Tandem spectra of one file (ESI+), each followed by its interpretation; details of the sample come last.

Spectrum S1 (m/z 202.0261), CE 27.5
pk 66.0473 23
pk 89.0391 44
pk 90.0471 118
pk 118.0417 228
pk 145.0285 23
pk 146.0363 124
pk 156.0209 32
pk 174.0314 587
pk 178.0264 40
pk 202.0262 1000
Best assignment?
Likely metal adduct ion.

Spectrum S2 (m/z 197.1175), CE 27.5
pk 93.0705 292 C7H9+ (loss of C4H8O3)
pk 105.0340 694 C7H5O+ (loss of C4H12O2)
pk 105.0704 343 C8H9+ (loss of C3H8O3)
pk 107.0860 702 C8H11+ (loss of C3H6O3)
pk 132.9584 276
pk 133.1014 697 C10H13+ (loss of CH2O2 + H2O)
pk 135.1170 527 C10H15+ (loss of CH2O3)
pk 161.0963 332 C11H13O+ (loss of 2 H2O)
pk 179.1068 1000 C11H15O2+ (loss of H2O)
pk 197.1174 601 precursor
Best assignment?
Likely Loliolide, CC1(C)CC(O)CC2(C)OC(=O)C=C12 (C11H16O3, [M+H]+).
Structure candidates for C11H16O3 [M+H]+, most likely first: Loliolide, CC1(C)CC(O)CC2(C)OC(=O)C=C12, p=0.71; CC1C2CC(C1CO)C1C(=O)OCC21, p=0.05; other, p=0.24

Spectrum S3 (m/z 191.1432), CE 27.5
pk 69.0343 123 C4H5O+ (loss of C9H14)
pk 83.0499 104 C5H7O+ (loss of C8H12)
pk 105.0704 62 C8H9+ (loss of C5H10O)
pk 107.0860 175 C8H11+ (loss of C5H8O)
pk 121.1015 92 C9H13+ (loss of C4H6O)
pk 131.0858 79 C10H11+ (loss of C3H8O)
pk 133.1014 96 C10H13+ (loss of C3H6O)
pk 135.0806 99 C9H11O+ (loss of C4H8)
pk 173.1327 123 C13H17+ (loss of H2O)
pk 191.1432 1000 precursor
Which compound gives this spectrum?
C13H19O+; most likely C13H18O as [M+H]+. No structure assigned. Likely class: Organooxygen compounds.
Structure candidates for C13H18O [M+H]+, most likely first: 4-[(E)-but-2-enylidene]-3,5,5-trimethylcyclohex-2-en-1-one, CC=CC=C1C(C)=CC(=O)CC1(C)C, p=0.28; Damascenone, CC=CC(=O)C1=C(C)C=CCC1(C)C, p=0.26; 1,5,9-trimethylbicyclo[4.3.1]deca-4,8-dien-3-one, CC1=CC(=O)CC2(C)CC1CC=C2C, p=0.04; 4,8,8a-trimethyl-1,4a,5,6-tetrahydronaphthalen-2-one, CC1=CC(=O)CC2(C)C(C)=CCCC12, p=0.04; 5,5,7-trimethyl-3,4,4a,6-tetrahydronaphthalen-2-one, CC1=CC2=CC(=O)CCC2C(C)(C)C1, p=0.03; other, p=0.35

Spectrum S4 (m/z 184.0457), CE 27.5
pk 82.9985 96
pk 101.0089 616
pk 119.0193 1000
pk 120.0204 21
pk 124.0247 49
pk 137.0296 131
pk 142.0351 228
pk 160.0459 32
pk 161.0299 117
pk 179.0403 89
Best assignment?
Probably not a sample metabolite as such: magnesium adduct ion, MgC6H10NO4+.

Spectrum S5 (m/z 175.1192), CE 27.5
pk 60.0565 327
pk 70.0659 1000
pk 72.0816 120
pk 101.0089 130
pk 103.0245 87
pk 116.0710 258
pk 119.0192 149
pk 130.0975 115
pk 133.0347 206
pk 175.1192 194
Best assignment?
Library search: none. No formula scored well. Precursor loses CH3NO to 130.0975. Low-mass fragments fit 130.0975 C5H12N3O+, 116.0710 C5H10NO2+.

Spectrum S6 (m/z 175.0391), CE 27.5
pk 68.9979 351 C3HO2+ (loss of C7H6O)
pk 91.0548 653 C7H7+ (loss of C3O3)
pk 98.9847 360
pk 103.0547 288 C8H7+ (loss of C2O3)
pk 107.0495 115
pk 119.0495 481 C8H7O+ (loss of C2O2)
pk 140.0125 389
pk 147.0441 374 C9H7O2+ (loss of CO)
pk 149.0179 333
pk 175.0391 1000 precursor
Annotation?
C10H7O3+; most likely C10H6O3 as [M+H]+. No structure assigned.

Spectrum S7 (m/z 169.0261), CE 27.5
pk 57.0344 78 C3H5O+ (loss of CH5O4P)
pk 113.0003 1000 CH6O4P+ (loss of C3H4O)
pk 169.0263 77 precursor
Best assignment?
Tentative composition C4H10O5P+. Likely class: Organic phosphoric acids and derivatives.

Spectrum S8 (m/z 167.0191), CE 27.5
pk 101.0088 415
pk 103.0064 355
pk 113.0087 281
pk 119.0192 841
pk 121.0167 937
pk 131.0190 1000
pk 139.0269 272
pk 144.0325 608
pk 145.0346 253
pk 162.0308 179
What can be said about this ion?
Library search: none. No formula scored well.

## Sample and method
Study organism: Ficus carica
Acquired on: Q Exactive
Title: Reference metabolome of Ficus carica, several tissues, redundant spectra removed
